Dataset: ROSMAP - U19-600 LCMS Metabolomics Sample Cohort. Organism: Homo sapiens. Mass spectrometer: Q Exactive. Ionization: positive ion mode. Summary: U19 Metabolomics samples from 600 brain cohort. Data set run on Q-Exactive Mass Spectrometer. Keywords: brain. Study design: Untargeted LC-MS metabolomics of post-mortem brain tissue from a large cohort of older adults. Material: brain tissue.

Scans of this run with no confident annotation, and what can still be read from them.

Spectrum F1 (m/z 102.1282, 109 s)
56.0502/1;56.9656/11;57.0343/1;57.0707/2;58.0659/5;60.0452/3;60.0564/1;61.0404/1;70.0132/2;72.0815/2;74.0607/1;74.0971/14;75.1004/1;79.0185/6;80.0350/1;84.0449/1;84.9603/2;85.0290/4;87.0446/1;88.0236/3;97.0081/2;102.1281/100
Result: Tentatively Triethylamine, CCN(CC)CC (C6H15N, [M+H]+).

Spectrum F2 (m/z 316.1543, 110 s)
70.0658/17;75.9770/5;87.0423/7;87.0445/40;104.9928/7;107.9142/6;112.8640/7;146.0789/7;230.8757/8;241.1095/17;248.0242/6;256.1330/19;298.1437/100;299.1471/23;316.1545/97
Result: Tentatively oxycodone, COc1ccc2c3c1OC1C(=O)CCC4(O)C(C2)N(C)CCC314 (C18H21NO4, [M+H]+).
Peak formulas, by exact mass: m/z 70.0658 C4H8N+; m/z 87.0445 C4H7O2+; m/z 241.1095 C15H15NO2+•; m/z 256.1330 C16H18NO2+; m/z 298.1437 C18H20NO3+; m/z 316.1545 C18H22NO4+ precursor
Possible structures for C18H21NO4 [M+H]+ (probability): 0.51 oxycodone, COc1ccc2c3c1OC1C(=O)CCC4(O)C(C2)N(C)CCC314; 0.15 COc1cc2c(c3c1O3)CC1N(C)CCC23CC(=O)CCC13O; 0.04 COc1ccc2c3c1OCC1C(=O)CCC4(O)C(C2)NCCC314; 0.04 CC1CC(=O)C2Oc3c(O)ccc4c3C23CCN(C)C(C4)C13O; 0.26 none of these

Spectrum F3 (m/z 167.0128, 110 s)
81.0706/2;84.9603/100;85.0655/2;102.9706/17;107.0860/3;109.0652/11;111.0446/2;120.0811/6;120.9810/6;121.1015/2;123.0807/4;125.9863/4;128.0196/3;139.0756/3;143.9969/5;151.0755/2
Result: Likely calcium adduct ion: CaC5H7N2O2+.

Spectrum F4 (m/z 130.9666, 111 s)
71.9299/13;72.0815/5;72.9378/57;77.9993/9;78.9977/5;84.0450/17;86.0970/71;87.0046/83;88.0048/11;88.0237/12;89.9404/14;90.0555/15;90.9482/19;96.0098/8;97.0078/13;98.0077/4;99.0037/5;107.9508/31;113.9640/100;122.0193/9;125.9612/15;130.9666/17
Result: Likely iron adduct ion: FeC2H5NO2+.

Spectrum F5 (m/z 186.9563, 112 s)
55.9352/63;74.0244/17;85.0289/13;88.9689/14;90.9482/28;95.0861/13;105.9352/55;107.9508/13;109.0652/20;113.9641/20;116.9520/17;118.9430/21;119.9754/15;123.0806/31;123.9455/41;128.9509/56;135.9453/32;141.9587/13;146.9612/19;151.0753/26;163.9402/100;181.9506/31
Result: Likely inorganic or metal-containing ion.

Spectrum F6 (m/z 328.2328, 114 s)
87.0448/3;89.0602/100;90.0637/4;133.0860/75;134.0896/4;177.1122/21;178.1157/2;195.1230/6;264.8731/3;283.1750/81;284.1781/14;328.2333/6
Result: Tentatively CCOCCOCCOCCOCCOCCOCCO (C14H30O7, [M+NH4]+).
Peak formulas, by exact mass: m/z 89.0602 C4H9O2+; m/z 133.0860 C6H13O3+; m/z 177.1122 C8H17O4+; m/z 195.1230 C8H19O5+; m/z 283.1750 C12H27O7+; m/z 328.2333 C14H34NO7+ precursor
Possible structures for C14H30O7 [M+NH4]+ (probability): 0.62 CCOCCOCCOCCOCCOCCOCCO; 0.38 none of these

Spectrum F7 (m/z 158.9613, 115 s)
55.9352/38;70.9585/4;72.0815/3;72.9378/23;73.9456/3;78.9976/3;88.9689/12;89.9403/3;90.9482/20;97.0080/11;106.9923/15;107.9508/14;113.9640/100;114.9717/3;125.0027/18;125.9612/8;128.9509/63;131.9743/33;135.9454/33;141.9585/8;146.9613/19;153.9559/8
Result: Likely inorganic or metal-containing ion.

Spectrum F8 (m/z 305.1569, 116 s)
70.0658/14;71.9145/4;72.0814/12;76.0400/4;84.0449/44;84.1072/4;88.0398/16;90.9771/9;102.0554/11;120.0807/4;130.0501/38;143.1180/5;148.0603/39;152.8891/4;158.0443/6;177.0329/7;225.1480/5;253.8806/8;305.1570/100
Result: Low-mass fragments fit 143.1180 C7H15N2O+, 130.0501 C5H8NO3+, 120.0807 C8H10N+, 102.0554 C4H8NO2+, 88.0398 C3H6NO2+, 84.0449 C4H6NO+.

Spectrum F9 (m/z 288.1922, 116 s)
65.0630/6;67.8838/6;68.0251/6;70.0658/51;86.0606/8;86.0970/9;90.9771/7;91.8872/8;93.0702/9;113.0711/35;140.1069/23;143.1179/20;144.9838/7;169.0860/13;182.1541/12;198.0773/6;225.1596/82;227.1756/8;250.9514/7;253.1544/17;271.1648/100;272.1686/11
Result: Composition C13H26N3O4+; not identified further.
Peak formulas, by exact mass: m/z 70.0658 C4H8N+; m/z 86.0606 C4H8NO+; m/z 86.0970 C5H12N+; m/z 93.0702 C7H9+; m/z 113.0711 C5H9N2O+; m/z 140.1069 C8H14NO+; m/z 143.1179 C7H15N2O+; m/z 169.0860 C9H13O3+; m/z 182.1541 C11H20NO+; m/z 225.1596 C12H21N2O2+; m/z 227.1756 C12H23N2O2+; m/z 253.1544 C13H21N2O3+

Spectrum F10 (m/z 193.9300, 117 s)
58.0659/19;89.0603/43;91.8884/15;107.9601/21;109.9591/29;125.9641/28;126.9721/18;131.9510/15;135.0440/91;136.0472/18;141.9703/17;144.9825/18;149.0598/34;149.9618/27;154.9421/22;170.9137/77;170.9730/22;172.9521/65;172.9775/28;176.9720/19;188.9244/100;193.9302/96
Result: Likely inorganic or metal-containing ion.

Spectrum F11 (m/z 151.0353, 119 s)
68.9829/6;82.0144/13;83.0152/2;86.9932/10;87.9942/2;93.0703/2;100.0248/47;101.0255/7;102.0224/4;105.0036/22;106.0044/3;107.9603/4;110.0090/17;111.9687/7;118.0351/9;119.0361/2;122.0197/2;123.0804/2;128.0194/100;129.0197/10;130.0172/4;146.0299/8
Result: Likely magnesium adduct ion: MgC5H7N2O2+.

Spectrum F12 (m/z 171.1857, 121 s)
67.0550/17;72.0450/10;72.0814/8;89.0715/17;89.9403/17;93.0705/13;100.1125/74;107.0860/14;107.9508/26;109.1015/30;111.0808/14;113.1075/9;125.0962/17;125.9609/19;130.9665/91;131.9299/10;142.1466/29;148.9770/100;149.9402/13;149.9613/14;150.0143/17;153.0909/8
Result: Composition C10H23N2+; not identified further. A better scan would help confirm this. Some main peaks are unassigned, so the spectrum may be mixed.

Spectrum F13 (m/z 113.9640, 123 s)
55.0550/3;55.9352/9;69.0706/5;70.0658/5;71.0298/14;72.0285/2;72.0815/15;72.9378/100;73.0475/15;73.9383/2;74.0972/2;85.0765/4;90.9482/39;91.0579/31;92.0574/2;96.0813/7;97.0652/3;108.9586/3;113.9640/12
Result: Likely iron adduct ion: FeC2H4NO+.

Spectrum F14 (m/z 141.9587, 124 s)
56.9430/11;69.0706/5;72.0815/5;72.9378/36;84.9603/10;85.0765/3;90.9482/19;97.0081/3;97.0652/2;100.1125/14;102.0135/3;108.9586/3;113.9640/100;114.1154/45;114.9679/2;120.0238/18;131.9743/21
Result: Likely inorganic or metal-containing ion.

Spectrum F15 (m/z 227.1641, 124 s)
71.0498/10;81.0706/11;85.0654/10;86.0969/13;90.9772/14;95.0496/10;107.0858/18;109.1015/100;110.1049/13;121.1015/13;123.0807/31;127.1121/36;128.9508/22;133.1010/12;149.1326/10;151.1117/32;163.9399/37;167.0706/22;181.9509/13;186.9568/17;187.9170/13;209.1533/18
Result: Neutral losses: H2O to 209.1533. Low-mass fragments fit 151.1117 C10H15O+, 149.1326 C11H17+, 127.1121 C8H15O+, 123.0807 C8H11O+, 121.1015 C9H13+, 109.1015 C8H13+, 107.0858 C8H11+, 95.0496 C6H7O+, 85.0654 C5H9O+, 71.0498 C4H7O+.

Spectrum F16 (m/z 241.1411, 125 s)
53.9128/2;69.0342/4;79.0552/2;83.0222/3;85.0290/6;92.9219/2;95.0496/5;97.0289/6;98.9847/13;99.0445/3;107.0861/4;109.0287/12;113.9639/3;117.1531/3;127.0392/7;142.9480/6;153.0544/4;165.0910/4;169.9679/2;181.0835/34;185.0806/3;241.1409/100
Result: Tentative composition C11H22NaO4+. A better scan would help confirm this.
Peak formulas, by exact mass: m/z 69.0342 C4H5O+; m/z 79.0552 C6H7+; m/z 85.0290 C4H5O2+; m/z 95.0496 C6H7O+; m/z 97.0289 C5H5O2+; m/z 99.0445 C5H7O2+; m/z 107.0861 C8H11+; m/z 181.0835 C8H14NaO3+; m/z 241.1409 C11H22NaO4+ precursor

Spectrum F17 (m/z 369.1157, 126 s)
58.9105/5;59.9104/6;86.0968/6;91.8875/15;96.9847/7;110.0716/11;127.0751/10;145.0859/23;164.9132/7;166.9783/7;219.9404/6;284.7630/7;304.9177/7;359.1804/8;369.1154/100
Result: Low-mass fragments fit 145.0859 C7H13O3+, 110.0716 C5H8N3+, 86.0968 C5H12N+.

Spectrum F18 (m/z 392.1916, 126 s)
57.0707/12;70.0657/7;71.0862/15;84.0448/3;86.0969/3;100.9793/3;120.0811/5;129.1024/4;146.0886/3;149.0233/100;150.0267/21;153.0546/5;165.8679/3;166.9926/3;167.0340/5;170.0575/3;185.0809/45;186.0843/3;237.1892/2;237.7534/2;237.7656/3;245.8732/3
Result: Tentative composition C17H30NO9+.
Peak formulas, by exact mass: m/z 57.0707 C4H9+; m/z 71.0862 C5H11+; m/z 149.0233 C8H5O3+; m/z 153.0546 C8H9O3+; m/z 167.0340 C8H7O4+; m/z 185.0809 C9H13O4+

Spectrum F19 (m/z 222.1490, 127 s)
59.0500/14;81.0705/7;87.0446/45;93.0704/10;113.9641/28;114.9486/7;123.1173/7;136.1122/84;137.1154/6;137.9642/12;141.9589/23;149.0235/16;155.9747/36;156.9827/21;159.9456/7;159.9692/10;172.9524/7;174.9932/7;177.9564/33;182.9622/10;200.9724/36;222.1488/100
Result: Tentative composition C13H20NO2+.

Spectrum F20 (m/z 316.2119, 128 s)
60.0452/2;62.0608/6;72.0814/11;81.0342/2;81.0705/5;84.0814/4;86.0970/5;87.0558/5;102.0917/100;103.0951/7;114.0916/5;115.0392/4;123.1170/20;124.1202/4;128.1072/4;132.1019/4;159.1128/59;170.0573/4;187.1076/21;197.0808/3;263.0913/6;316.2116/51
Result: Tentative composition C16H30NO5+. A better scan would help confirm this.
Peak formulas, by exact mass: m/z 62.0608 C2H8NO+; m/z 72.0814 C4H10N+; m/z 81.0705 C6H9+; m/z 84.0814 C5H10N+; m/z 86.0970 C5H12N+; m/z 102.0917 C5H12NO+; m/z 114.0916 C6H12NO+; m/z 115.0392 C5H7O3+; m/z 123.1170 C9H15+; m/z 128.1072 C7H14NO+; m/z 132.1019 C6H14NO2+; m/z 316.2116 C16H30NO5+ precursor

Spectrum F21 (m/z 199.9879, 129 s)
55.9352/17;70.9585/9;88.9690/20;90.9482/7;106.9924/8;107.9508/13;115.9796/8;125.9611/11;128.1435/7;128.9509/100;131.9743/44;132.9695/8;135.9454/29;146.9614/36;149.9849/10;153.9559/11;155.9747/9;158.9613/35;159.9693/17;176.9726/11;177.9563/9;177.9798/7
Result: Likely inorganic or metal-containing ion.

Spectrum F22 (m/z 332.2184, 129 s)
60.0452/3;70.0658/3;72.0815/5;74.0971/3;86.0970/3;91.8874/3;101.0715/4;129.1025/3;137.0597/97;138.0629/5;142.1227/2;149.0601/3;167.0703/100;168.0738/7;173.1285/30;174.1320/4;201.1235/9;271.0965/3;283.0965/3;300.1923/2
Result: Likely formula C15H29N3O5 ([M+H]+, ion C15H30N3O5+).
Peak formulas, by exact mass: m/z 72.0815 C4H10N+; m/z 101.0715 C4H9N2O+; m/z 137.0597 C8H9O2+; m/z 167.0703 C9H11O3+; m/z 173.1285 C8H17N2O2+; m/z 201.1235 C9H17N2O3+
Possible structures for C15H29N3O5 [M+H]+ (probability): 0.16 Thr-Val-Leu, CC(C)CC(NC(=O)C(NC(=O)C(N)C(C)O)C(C)C)C(=O)O; 0.09 Thr-Val-Ile, CCC(C)C(NC(=O)C(NC(=O)C(N)C(C)O)C(C)C)C(=O)O; 0.75 none of these
